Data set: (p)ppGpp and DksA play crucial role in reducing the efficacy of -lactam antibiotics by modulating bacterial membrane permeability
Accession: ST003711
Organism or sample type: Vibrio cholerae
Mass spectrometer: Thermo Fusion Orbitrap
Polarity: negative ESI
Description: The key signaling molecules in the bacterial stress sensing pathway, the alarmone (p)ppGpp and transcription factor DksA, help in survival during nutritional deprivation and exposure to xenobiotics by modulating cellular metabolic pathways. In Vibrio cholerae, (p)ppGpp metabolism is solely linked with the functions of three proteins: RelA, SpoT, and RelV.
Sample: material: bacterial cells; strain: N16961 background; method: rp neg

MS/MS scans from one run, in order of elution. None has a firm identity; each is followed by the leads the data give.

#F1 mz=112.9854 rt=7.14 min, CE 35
{50.9369, 11; 65.9757, 11; 68.9955, 999 (CF3- loss of CO2); 72.0600, 11; 84.9903, 31; 110.9078, 11; 112.9852, 21 (C2F3O2- (precursor))}
Assignment: [M-H]- of C2HF3O2; best candidate, uncertain: Trifluoroacetic acid, O=C(O)C(F)(F)F.
Candidates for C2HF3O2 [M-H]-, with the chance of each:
Trifluoroacetic acid, O=C(O)C(F)(F)F, p=51%
not listed, p=49%

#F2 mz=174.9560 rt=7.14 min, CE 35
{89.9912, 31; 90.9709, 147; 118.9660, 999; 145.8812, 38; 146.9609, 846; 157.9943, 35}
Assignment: Likely calcium adduct ion: CaC3H3O6-.

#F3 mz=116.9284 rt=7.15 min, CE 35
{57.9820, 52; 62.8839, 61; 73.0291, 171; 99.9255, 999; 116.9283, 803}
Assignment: Likely inorganic or metal-containing ion.

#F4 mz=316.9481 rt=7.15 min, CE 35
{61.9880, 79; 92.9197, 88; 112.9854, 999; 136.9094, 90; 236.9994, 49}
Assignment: Likely inorganic or metal-containing ion.

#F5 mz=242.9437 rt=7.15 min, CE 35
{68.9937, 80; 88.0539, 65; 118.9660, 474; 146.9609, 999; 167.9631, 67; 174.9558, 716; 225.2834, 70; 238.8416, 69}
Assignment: Likely inorganic or metal-containing ion.

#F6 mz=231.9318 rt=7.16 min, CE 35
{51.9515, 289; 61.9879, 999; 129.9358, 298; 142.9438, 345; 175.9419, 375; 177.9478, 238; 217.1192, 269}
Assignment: Likely inorganic or metal-containing ion.

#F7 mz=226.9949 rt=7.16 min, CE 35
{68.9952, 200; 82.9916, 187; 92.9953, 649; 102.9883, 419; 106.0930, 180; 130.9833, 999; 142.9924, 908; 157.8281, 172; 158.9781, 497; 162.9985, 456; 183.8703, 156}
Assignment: Composition C5H2F7O2-; not identified further. Much of the strong signal is not assigned to this ion. The spectrum may be mixed.

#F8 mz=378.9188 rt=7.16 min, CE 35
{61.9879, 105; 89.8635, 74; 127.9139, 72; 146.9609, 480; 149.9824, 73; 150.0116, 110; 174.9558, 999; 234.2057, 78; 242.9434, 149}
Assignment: Likely inorganic or metal-containing ion.

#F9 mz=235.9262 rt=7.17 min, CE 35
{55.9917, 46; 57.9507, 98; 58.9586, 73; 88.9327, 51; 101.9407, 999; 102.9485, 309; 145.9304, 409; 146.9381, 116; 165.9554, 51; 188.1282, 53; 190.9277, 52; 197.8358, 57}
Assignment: Likely inorganic or metal-containing ion.

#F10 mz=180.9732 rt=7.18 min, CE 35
{90.9040, 129; 92.9195, 408; 92.9935, 652; 110.1388, 103; 112.9853, 999 (C2F3O2- loss of CHNaO2); 136.9836, 506 (C2HF3NaO2- loss of CO2)}
Assignment: [M-H+HCOONa]- of C2HF3O2, probably Trifluoroacetic acid, O=C(O)C(F)(F)F. Another ion of the same compound would help confirm this.

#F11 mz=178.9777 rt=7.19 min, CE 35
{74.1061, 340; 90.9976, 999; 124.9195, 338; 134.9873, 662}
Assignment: Likely inorganic or metal-containing ion. This scan alone may not settle the call.

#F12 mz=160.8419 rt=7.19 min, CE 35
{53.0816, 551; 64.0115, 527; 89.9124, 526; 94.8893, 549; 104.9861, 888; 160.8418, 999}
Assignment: Likely inorganic or metal-containing ion. This scan alone may not settle the call.

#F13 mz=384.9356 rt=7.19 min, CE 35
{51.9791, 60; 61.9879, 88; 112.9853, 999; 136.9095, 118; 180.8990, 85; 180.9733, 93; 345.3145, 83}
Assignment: Likely salt cluster ion: C6O6F9Na2-.

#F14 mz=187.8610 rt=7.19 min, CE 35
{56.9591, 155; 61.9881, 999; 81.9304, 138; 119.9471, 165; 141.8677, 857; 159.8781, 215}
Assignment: Likely inorganic or metal-containing ion.

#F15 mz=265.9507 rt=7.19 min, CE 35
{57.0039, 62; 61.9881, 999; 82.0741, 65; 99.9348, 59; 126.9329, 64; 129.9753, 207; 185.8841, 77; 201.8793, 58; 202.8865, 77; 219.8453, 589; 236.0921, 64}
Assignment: Likely salt cluster ion: C3H3NO9Na3-.

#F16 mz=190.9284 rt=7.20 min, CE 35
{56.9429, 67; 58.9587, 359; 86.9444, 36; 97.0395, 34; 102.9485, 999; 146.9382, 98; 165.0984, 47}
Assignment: Likely inorganic or metal-containing ion.

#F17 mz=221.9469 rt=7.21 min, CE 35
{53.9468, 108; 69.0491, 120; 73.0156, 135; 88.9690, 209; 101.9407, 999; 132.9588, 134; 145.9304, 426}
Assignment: Likely inorganic or metal-containing ion.

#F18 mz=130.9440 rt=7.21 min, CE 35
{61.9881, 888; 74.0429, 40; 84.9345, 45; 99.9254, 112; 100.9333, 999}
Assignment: Likely inorganic or metal-containing ion. The spectrum may be mixed.

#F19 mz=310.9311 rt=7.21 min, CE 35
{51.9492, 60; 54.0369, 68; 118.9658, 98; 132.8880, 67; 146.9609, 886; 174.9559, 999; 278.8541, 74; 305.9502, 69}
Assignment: Likely inorganic or metal-containing ion.

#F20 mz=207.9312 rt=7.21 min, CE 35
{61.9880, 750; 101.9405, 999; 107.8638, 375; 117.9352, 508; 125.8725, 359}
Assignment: Likely inorganic or metal-containing ion.

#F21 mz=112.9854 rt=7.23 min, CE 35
{55.9856, 11; 68.9955, 999 (CF3- loss of CO2); 69.0341, 14; 84.9904, 23; 108.8842, 12; 112.9852, 18 (C2F3O2- (precursor))}
Assignment: [M-H]- of C2HF3O2, probably Trifluoroacetic acid, O=C(O)C(F)(F)F. Likely class: Carboxylic acids and derivatives.
Candidates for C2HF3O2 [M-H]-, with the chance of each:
Trifluoroacetic acid, O=C(O)C(F)(F)F, p=81%
not listed, p=19%

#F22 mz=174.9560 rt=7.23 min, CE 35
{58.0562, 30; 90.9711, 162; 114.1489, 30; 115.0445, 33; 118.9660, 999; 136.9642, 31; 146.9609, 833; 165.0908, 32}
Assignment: Likely calcium adduct ion: CaC3H3O6-.
